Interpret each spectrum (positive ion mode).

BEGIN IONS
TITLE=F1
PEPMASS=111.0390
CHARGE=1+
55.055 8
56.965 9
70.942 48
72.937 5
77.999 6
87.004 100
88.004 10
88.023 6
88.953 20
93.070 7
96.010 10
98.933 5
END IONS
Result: No confident formula. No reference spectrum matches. Eluted at 171 s.

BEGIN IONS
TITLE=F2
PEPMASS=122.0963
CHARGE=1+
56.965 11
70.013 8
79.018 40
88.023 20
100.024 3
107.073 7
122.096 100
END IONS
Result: Composition C8H12N+; not identified further. This scan alone may not settle the call. Eluted at 220 s.

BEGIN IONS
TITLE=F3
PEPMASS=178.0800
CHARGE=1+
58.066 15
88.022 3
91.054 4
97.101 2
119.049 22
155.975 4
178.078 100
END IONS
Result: No confident formula. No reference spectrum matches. Eluted at 264 s.

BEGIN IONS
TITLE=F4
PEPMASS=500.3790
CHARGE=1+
57.034 10 C3H5O+
59.050 100 C3H7O+
68.034 7
117.091 38 C6H13O2+
284.849 8
END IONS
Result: [M+NH4]+ of C24H50O9, probably PPG (8), CC(O)COC(C)COC(C)COC(C)COC(C)COC(C)COC(C)COC(C)CO. Class: Organooxygen compounds. (p = 0.79). Eluted at 275 s.
Chance of each structure for C24H50O9 [M+NH4]+: PPG (8), CC(O)COC(C)COC(C)COC(C)COC(C)COC(C)COC(C)COC(C)CO: 0.79 | something else: 0.21

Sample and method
Instrument: Q Exactive
Preparation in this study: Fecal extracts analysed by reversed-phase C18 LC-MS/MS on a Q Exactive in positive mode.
This injection: run type: standard
Data set: ONR Primary - Rat - fecal
Repository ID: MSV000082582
